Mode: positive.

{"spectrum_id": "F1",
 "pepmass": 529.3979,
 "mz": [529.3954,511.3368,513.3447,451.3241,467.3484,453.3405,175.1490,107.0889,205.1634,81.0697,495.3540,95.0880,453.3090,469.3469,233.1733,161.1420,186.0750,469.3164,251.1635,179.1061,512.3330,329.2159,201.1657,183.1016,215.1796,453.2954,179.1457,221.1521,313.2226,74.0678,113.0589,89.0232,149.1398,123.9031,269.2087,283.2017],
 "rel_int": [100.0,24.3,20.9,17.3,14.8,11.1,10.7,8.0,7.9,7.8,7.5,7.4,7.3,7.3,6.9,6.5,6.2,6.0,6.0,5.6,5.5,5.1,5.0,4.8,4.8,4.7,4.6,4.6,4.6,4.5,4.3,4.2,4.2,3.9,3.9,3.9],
 "annotation": ["C32H53N2O4+ (precursor)","","","C30H43O3+ (loss of C2H10N2O)","C31H47O3+ (loss of CH6N2O)","C30H45O3+ (loss of C2H8N2O)","C13H19+","","","C6H9+","C31H47N2O3+ (loss of CH6O)","","","C29H45N2O3+ (loss of C3H8O)","C12H25O4+","","C8H12NO4+","","C15H23O3+","C11H15O2+","","","C15H21+","C10H15O3+","C16H23+","","","C14H21O2+","","","C6H9O2+","C3H5O3+","","","C16H29O3+",""]}
Result: Tentative composition C32H53N2O4+. This ion alone may not settle the call. Eluted at 570 s.

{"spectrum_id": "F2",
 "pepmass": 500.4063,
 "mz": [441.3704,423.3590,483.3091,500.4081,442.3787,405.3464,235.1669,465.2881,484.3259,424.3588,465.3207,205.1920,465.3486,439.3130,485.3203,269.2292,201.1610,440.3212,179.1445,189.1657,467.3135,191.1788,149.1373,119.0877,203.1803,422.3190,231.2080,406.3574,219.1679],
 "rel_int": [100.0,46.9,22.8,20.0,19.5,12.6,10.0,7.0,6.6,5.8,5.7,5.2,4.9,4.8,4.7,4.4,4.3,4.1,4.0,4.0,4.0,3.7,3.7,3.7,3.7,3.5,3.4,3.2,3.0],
 "annotation": ["C30H49O2+ (loss of C2H5NO)","C30H47O+ (loss of C2H7NO2)","","C32H54NO3+ (precursor)","","C30H45+ (loss of C2H9NO3)","C15H23O2+","","","C29H46NO+ (loss of C3H8O2)","","","","","","","C15H21+","","","","","","","","","","","",""]}
Result: Tentative composition C32H54NO3+. This ion alone may not settle the call. Eluted at 537 s.

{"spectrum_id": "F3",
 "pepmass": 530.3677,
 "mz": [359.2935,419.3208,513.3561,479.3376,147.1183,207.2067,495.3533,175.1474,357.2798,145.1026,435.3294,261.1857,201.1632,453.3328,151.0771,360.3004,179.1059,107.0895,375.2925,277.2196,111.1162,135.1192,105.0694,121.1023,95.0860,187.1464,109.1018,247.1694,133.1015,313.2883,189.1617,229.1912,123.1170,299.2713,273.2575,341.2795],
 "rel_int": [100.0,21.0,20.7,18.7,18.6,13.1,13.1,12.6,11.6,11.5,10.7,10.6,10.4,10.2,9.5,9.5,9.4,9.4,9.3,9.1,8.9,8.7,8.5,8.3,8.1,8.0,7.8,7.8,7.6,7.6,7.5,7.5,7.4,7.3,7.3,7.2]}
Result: By mass alone: 111.1162 C8H15+, 109.1018 C8H13+, 95.0860 C7H11+. Eluted at 515 s.

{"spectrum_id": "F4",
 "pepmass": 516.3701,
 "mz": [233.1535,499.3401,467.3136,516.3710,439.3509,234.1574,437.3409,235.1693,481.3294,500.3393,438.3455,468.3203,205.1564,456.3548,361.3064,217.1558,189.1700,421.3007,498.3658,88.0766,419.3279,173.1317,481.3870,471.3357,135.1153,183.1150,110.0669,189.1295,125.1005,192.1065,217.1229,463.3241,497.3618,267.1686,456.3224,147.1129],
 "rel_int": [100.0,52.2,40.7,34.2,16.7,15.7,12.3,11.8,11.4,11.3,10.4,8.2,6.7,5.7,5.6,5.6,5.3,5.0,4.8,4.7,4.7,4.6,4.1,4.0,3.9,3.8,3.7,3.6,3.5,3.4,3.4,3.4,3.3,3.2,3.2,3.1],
 "annotation": ["C15H21O2+","C31H47O5+ (loss of NH3)","C30H43O4+ (loss of CH7NO)","C31H50NO5+ (precursor)","C30H47O2+ (loss of CH3NO3)","","C30H45O2+ (loss of CH5NO3)","C15H23O2+","C31H45O4+ (loss of H2O + NH3)","C30H46NO5+ (loss of CH4)","","","C14H21O+","","C24H41O2+","C15H21O+","","","","","C30H43O+ (loss of CH7NO4)","C13H17+","","","","","","","","","","","","","",""]}
Result: C31H50NO5+; most likely C31H46O5 as [M+NH4]+. No structure assigned. Eluted at 572 s.

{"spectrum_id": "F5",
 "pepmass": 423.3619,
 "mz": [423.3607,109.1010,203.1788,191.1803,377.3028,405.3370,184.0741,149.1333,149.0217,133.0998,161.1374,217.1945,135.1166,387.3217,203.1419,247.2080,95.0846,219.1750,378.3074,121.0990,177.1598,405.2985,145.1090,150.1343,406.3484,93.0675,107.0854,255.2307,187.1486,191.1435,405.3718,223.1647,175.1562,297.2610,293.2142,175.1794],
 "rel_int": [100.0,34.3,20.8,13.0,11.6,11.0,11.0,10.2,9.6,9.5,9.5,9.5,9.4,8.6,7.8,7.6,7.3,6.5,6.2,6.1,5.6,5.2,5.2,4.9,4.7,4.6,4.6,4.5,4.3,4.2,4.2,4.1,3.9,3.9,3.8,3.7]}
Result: No confident match or formula. Eluted at 564 s.

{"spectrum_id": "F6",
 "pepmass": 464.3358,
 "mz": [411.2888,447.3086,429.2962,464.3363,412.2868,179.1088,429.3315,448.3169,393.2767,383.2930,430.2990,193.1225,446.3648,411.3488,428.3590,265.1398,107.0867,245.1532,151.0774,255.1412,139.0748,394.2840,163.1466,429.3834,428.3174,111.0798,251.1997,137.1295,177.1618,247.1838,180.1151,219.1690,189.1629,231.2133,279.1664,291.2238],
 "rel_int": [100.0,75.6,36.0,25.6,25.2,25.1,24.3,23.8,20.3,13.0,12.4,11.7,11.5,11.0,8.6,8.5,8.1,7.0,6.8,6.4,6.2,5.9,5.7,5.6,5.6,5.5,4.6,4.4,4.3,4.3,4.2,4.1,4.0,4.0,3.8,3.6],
 "annotation": ["C27H39O3+ (loss of 2 H2O + NH3)","C27H43O5+ (loss of NH3)","C27H41O4+ (loss of H2O + NH3)","C27H46NO5+ (precursor)","C26H38NO3+ (loss of CH8O2)","","","","C27H37O2+ (loss of H9NO3)","C26H39O2+ (loss of CH7NO3)","","C12H17O2+","","","","C15H21O4+","C8H11+","C16H21O2+","","","C8H11O2+","","","","C27H42NO3+ (loss of 2 H2O)","C7H11O+","C16H27O2+","","","","","","","","",""]}
Result: Tentative composition C27H46NO5+. Eluted at 567 s.

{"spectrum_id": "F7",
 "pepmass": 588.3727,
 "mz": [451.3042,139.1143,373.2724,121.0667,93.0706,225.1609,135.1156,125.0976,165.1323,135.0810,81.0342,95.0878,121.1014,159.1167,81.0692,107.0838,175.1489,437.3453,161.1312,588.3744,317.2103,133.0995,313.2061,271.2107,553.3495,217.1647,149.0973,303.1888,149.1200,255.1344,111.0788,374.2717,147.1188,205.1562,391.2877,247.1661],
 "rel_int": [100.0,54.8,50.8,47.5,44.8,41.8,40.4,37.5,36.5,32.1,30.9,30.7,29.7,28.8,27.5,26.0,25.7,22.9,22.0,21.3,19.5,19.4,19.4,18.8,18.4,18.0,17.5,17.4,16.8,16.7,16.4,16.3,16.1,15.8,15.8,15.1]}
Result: By mass alone: 125.0976 C8H13O+, 93.0706 C7H9+. Eluted at 550 s.

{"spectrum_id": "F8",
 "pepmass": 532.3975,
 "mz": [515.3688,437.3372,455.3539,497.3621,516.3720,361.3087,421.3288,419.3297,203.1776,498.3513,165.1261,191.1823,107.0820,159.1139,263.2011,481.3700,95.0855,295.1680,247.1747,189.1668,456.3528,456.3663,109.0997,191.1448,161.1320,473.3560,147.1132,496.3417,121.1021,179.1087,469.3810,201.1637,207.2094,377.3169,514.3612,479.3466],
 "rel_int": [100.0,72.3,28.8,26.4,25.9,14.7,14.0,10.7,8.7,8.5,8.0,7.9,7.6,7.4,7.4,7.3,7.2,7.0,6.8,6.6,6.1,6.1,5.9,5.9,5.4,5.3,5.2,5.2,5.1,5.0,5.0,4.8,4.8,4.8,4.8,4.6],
 "annotation": ["C32H51O5+ (loss of NH3)","C30H45O2+ (loss of C2H9NO3)","C30H47O3+ (loss of C2H7NO2)","C32H49O4+ (loss of H2O + NH3)","","C24H41O2+","C26H45O4+","C30H43O+","","C31H48NO4+ (loss of CH6O)","C11H17O+","","","","C17H27O2+","","C7H11+","","","","","C26H50NO5+ (loss of C6H4)","C8H13+","C13H19O+","","C30H49O4+ (loss of C2H5NO)","","","","","","C15H21+","C15H27+","","","C32H47O3+ (loss of 2 H2O + NH3)"]}
Result: Tentative composition C32H54NO5+. Eluted at 580 s.

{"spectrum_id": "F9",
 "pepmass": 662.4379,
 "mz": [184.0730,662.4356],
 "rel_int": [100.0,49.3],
 "annotation": ["C5H15NO4P+","C34H65NO9P+ (precursor)"]}
Result: Probably PS O-28:2, C34H64NO9P, as [M+H]+. Eluted at 578 s.

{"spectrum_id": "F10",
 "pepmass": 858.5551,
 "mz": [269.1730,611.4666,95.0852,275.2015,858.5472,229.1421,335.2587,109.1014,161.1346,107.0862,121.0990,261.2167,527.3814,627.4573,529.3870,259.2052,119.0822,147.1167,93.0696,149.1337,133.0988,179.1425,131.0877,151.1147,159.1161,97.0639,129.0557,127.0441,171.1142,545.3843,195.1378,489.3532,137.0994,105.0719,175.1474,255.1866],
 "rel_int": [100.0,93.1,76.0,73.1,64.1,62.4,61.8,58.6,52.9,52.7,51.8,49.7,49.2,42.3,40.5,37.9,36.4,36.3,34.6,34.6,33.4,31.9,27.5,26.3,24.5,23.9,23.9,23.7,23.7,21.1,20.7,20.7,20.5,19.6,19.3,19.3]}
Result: By mass alone: 107.0862 C8H11+. Eluted at 585 s.

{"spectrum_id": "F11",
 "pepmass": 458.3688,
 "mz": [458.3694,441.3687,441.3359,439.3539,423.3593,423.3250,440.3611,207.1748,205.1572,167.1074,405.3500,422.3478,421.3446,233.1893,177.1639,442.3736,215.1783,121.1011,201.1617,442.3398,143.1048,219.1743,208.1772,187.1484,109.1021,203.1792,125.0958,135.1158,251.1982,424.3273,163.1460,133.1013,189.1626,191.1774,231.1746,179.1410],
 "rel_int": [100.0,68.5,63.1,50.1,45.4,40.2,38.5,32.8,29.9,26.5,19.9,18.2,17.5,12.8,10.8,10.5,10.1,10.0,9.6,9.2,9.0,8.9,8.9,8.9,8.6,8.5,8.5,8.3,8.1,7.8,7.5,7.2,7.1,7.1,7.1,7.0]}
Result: C30H49O3+; most likely C30H48O3 as [M+H]+. No structure assigned. The selected precursor is its M+1 isotope peak. Eluted at 571 s.

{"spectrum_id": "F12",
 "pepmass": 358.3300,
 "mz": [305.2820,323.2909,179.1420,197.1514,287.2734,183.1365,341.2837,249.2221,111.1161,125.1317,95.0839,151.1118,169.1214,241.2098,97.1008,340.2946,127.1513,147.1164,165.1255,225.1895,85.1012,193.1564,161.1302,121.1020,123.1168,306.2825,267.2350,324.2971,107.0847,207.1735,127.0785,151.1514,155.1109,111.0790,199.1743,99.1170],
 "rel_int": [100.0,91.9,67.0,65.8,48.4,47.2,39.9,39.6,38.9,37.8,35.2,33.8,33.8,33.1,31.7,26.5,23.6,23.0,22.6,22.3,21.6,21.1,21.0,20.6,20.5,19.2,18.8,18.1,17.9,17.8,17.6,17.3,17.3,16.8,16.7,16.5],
 "annotation": ["C21H37O+ (loss of 2 H2O + NH3)","C21H39O2+ (loss of H2O + NH3)","C12H19O+","","C21H35+ (loss of H9NO3)","C11H19O2+","","","C8H15+","C9H17+","C7H11+","C10H15O+","C10H17O2+","","C7H13+","","","C11H15+","C11H17O+","","C6H13+","C13H21O+","","","","","","","C8H11+","","","","","C7H11O+","","C7H15+"]}
Result: Tentative composition C21H44NO3+. Eluted at 535 s.

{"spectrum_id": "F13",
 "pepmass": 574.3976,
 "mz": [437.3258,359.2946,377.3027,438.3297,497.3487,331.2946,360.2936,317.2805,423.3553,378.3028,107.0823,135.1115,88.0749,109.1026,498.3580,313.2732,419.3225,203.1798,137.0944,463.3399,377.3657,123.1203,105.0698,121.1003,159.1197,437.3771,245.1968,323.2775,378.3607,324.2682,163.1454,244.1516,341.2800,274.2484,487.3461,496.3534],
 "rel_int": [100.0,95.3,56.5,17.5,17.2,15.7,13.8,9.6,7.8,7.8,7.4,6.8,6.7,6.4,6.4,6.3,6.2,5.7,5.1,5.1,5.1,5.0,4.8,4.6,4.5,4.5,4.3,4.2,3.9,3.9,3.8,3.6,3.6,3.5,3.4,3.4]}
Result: By mass alone: 109.1026 C8H13+, 88.0749 C4H10NO+. Eluted at 548 s.

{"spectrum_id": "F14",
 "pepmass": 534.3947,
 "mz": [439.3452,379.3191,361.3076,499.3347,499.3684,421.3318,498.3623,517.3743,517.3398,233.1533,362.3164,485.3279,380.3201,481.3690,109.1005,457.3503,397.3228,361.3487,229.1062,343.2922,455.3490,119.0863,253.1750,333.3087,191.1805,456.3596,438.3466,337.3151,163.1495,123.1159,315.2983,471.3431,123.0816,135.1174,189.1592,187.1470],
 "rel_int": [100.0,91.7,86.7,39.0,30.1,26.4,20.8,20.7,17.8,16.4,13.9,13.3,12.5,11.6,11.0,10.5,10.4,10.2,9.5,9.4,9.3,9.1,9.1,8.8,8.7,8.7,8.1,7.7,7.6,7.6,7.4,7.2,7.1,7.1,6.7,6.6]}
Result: Tentative composition C32H54NO5+. The selected precursor is its M+2 isotope peak. Eluted at 554 s.

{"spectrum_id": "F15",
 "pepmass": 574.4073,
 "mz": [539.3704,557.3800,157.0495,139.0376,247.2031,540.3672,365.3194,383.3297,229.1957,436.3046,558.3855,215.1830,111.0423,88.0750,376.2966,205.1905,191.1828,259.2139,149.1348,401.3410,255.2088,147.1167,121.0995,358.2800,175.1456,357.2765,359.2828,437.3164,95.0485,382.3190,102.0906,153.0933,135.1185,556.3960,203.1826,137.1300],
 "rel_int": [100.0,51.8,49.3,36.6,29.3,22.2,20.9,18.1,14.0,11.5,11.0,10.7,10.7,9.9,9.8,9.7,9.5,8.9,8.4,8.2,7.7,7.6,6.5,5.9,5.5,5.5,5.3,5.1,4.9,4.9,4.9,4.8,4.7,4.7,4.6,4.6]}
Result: Mass differences fit NH3 to 557.3800, H2O + NH3 to 539.3704. By mass alone: 88.0750 C4H10NO+. Eluted at 512 s.

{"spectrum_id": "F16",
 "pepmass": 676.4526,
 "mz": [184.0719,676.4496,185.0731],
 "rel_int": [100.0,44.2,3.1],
 "annotation": ["C5H15NO4P+","C35H67NO9P+ (precursor)",""]}
Result: C35H67NO9P+; most likely C35H66NO9P as [M+H]+. No structure assigned. Class: Glycerophospholipids. Eluted at 578 s.

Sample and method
Organism or sample type: Euphorbia fiherenensis
Instrument: Maxis II q-TOF
Preparation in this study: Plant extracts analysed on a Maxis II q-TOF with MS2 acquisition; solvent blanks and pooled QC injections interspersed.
Study: Various plant parts
